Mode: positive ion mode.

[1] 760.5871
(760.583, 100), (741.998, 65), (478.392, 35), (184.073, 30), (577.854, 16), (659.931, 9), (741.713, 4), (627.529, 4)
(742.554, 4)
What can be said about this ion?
Tentative composition C42H83NO8P+. tR 10.0 min.

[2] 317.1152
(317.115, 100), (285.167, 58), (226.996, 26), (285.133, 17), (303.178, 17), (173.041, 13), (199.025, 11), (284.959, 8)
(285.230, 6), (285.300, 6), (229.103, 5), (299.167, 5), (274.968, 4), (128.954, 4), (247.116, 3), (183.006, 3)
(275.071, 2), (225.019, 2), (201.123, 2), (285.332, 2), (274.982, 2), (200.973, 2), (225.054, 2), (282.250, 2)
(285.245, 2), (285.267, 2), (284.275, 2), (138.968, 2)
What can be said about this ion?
Tentative composition C16H22KO4+. A better scan would help confirm this. tR 11.2 min.

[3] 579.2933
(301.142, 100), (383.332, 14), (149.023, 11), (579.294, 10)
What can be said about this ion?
Tentative composition C32H44NaO8+. tR 9.9 min.
Peaks: 149.023 C8H5O3+; 579.294 precursor

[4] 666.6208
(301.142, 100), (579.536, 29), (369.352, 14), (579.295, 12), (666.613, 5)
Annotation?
Ion formula C45H80NO2+; adduct and structure open. A better scan would help confirm this. Some main peaks are unassigned, so the spectrum may be mixed. tR 10.8 min.

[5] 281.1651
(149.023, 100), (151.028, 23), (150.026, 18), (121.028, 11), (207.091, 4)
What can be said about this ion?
C16H23O4+; most likely C16H22O4 as [M+H]+. No structure assigned. Class: Benzene and substituted derivatives. The selected precursor is its M+2 isotope peak. tR 11.1 min.

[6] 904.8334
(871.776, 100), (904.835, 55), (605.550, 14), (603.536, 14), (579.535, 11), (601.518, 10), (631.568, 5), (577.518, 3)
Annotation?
Tentative composition C57H110NO6+. Some main peaks are unassigned, so the spectrum may be mixed. tR 10.8 min.

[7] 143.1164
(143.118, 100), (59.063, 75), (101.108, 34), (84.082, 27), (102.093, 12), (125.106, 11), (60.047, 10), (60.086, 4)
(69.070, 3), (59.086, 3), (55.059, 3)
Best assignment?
Precursor loses H2O to 125.106. By mass alone: 101.108 C5H13N2+. Formula: undetermined. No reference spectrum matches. tR 9.9 min.

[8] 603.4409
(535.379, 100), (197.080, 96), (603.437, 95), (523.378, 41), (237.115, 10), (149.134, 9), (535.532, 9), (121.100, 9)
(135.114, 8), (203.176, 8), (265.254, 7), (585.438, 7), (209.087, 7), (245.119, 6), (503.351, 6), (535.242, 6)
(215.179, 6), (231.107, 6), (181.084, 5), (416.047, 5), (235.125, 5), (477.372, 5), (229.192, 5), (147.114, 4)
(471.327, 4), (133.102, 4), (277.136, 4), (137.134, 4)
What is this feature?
Precursor loses C5H8 to 535.379. By mass alone: 149.134 C11H17+. Formula: undetermined. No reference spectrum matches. tR 9.4 min.

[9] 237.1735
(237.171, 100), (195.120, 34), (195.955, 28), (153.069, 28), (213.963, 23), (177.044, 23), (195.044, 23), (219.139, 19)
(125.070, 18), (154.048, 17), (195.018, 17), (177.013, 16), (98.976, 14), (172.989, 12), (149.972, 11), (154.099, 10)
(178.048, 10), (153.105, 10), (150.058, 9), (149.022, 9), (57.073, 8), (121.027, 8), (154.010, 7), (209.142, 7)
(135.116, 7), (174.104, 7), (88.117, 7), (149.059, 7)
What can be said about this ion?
Precursor loses C2H4 to 209.142. Formula: undetermined. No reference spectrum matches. tR 11.3 min.

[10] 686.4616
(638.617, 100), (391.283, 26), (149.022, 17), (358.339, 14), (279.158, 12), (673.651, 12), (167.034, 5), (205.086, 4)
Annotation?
Tentative composition C40H64NO8+. Another ion of the same compound would help confirm this. Some main peaks are unassigned, so the spectrum may be mixed. tR 9.2 min.

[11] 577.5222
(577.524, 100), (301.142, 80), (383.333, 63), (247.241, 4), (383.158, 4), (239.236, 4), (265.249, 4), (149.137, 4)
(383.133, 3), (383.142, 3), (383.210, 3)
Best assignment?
Ranked ion formulas (unconfirmed): C37H69O4+, score 0.21. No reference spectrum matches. tR 9.4 min.

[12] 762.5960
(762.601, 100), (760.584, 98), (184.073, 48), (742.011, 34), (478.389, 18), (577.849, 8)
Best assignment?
Tentative composition C42H85NO8P+. tR 10.0 min.

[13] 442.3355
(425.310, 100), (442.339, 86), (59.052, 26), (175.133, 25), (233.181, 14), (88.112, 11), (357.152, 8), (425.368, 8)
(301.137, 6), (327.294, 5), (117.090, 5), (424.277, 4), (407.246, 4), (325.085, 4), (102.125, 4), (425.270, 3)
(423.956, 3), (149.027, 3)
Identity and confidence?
Precursor loses NH3 to 425.310. By mass alone: 88.112 C5H14N+. Ranked ion formulas (unconfirmed): C25H48NO3S+, score 0.48. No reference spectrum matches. tR 10.1 min.

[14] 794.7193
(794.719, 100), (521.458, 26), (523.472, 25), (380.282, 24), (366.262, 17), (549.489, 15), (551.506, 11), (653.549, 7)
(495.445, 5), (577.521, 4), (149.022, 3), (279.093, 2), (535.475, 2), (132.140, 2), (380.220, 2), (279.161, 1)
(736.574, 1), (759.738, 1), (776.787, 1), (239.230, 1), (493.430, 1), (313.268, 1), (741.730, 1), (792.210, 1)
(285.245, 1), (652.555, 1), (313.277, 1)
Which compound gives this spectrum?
Tentative composition C49H96NO6+. Class: Glycerolipids. tR 10.1 min.
Peaks: 279.161 C16H23O4+; 366.262 C21H36NO4+; 380.282 C22H38NO4+; 521.458 C33H61O4+; 523.472 C33H63O4+; 535.475 C34H63O4+; 549.489 C35H65O4+; 551.506 C35H67O4+; 577.521 C37H69O4+; 794.719 precursor

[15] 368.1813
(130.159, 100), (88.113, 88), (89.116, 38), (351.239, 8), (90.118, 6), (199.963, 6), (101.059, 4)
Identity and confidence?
By mass alone: 130.159 C8H20N+, 88.113 C5H14N+. Formula: undetermined. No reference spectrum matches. tR 11.1 min.

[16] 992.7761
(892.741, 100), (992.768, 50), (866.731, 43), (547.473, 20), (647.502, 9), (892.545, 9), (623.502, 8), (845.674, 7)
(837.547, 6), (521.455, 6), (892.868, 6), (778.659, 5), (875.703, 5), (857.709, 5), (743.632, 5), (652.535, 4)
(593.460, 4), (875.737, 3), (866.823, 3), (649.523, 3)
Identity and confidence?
Tentative composition C65H102NO6+. Class: Glycerolipids. A better scan would help confirm this. tR 9.8 min.
Peaks: 547.473 C35H63O4+; 623.502 C41H67O4+; 647.502 C43H67O4+; 743.632 C51H83O3+; 875.703 C64H91O+; 892.741 C57H98NO6+; 992.768 precursor

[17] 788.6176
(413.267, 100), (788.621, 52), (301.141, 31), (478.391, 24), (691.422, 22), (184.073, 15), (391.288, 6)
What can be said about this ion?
Tentatively the lipid PC 36:1 (C44H86NO8P, [M+H]+). tR 11.2 min.
Peaks: 184.073 C5H15NO4P+; 301.141 C11H26O7P+; 478.391 C29H52NO4+; 788.621 precursor

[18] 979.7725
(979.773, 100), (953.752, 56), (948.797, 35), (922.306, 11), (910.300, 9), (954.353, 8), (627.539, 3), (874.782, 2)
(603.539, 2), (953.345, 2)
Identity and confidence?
Ion formula C63H104NaO6+; adduct and structure open. Another ion of the same compound would help confirm this. tR 10.4 min.

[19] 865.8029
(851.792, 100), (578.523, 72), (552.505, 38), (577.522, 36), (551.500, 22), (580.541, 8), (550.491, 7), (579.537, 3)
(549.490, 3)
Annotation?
Tentative composition C54H106NO6+. The selected precursor is its M+1 isotope peak. tR 10.6 min.

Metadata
Source: Mus musculus
Material: retinal tissue
Genotype: Abca1/Abcg1 double knockout, rod specific
Time: 1 year old
Project: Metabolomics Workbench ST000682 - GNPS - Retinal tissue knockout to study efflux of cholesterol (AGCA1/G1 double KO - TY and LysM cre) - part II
